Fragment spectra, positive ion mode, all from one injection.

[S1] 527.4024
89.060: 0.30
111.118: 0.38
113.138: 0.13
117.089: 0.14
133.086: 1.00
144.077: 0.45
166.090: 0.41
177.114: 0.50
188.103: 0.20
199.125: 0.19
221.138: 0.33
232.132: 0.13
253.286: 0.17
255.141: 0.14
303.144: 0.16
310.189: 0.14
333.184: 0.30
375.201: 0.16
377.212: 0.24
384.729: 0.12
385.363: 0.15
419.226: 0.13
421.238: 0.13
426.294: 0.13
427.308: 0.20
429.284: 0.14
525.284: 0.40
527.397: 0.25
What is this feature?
Fragments with one fitting formula: 111.118 C8H15+, 89.060 C4H9O2+. It comes off at 583 s.

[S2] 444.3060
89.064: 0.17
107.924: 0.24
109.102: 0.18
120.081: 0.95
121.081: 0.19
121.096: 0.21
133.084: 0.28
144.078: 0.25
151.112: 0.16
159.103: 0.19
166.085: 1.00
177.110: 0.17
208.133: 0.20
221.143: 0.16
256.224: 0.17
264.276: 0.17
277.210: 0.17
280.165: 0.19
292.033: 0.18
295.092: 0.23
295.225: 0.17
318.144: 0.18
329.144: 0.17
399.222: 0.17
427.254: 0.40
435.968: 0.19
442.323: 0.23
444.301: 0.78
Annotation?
Fragments with one fitting formula: 121.096 C4H13N2O2+, 120.081 C8H10N+, 109.102 C8H13+. It comes off at 591 s.

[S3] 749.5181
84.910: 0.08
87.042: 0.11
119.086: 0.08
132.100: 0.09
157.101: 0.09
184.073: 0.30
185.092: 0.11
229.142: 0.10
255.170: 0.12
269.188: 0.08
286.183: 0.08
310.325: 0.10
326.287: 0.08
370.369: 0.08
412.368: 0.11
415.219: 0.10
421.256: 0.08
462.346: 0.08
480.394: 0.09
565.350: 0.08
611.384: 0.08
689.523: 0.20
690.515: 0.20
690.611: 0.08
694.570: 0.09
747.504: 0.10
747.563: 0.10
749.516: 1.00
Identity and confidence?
Fragments with one fitting formula: 157.101 C12H13+, 119.086 C9H11+. It comes off at 597 s.

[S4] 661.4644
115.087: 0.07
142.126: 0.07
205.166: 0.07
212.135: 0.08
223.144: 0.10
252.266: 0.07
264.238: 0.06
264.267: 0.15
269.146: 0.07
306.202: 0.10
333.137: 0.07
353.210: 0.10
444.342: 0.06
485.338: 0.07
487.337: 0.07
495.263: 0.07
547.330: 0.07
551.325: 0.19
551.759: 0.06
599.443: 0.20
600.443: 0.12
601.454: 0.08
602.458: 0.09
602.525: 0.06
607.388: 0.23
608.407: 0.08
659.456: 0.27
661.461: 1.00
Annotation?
Tentative composition C37H66NaO8+. The call may need more than this one scan. It comes off at 601 s.

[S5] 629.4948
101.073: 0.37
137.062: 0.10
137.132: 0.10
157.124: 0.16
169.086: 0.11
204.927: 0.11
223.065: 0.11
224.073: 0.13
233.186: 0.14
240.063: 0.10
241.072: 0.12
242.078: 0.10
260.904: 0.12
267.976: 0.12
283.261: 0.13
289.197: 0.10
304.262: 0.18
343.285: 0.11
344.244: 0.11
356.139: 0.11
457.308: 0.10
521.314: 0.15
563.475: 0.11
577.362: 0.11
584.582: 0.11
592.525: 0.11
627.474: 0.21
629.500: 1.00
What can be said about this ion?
Fragments with one fitting formula: 157.124 C9H17O2+, 137.132 C10H17+. It comes off at 651 s.

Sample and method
Source given for the study: Homo sapiens
Instrument: maXis
Preparation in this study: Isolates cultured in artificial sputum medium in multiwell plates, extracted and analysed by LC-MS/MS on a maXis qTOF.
Medium: artificial sputum medium
Material: culture
Project: CF Strains ASM Media
Tags: Cystic Fibrosis, isolates, pathogen
